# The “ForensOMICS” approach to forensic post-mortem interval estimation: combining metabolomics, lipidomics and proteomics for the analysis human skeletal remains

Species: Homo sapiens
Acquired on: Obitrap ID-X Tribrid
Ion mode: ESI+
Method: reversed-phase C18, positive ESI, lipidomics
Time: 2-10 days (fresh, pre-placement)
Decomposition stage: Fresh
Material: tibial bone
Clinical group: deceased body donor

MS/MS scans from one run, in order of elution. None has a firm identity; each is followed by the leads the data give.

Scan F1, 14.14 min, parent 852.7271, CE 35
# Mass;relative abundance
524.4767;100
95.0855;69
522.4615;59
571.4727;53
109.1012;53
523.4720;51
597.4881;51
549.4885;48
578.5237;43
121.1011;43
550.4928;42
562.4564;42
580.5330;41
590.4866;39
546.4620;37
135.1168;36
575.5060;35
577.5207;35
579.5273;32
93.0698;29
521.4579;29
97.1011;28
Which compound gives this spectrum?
Fragments with one fitting formula: 109.1012 C8H13+, 97.1011 C7H13+, 95.0855 C7H11+, 93.0698 C7H9+. Formula: undetermined. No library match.

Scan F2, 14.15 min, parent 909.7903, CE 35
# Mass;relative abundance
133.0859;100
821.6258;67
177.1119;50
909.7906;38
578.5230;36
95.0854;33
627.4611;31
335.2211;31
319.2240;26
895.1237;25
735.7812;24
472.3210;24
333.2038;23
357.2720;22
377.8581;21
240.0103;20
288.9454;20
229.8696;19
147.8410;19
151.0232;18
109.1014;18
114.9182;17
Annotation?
Best ion formula, uncertain: C57H106NaO6+. The spectrum may be mixed.
Fragment ions: 95.0854: C7H11+; 109.1014: C8H13+; 151.0232: C4H7O6+; 319.2240: C18H32NaO3+; 333.2038: C18H30NaO4+; 335.2211: C20H31O4+; 627.4611: C37H64NaO6+; 909.7906: C57H106NaO6+ precursor

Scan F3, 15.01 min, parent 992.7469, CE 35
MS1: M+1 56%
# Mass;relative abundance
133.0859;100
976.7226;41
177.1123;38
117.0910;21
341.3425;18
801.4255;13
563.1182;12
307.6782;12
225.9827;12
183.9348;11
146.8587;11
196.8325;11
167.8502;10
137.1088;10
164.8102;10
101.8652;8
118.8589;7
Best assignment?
[M+NH4]+ of C50H102O17; a weak lead is CCCCCCCCCCCCCCCCCCOCCOCCOCCOCCOCCOCCOCCOCCOCCOCCOCCOCCOCCOCCOCCOCCO or something close to it. This scan alone may not settle the call.
Candidates for C50H102O17 [M+NH4]+, with the chance of each: CCCCCCCCCCCCCCCCCCOCCOCCOCCOCCOCCOCCOCCOCCOCCOCCOCCOCCOCCOCCOCCOCCO: 36%; CC(C)CCCCCCCCCCCCCCCOCCOCCOCCOCCOCCOCCOCCOCCOCCOCCOCCOCCOCCOCCOCCOCCO: 4%; other: 60%
Fragment ions: 117.0910: C6H13O2+; 177.1123: C8H17O4+; 225.9827: C4H4NO10+; 341.3425: C22H45O2+
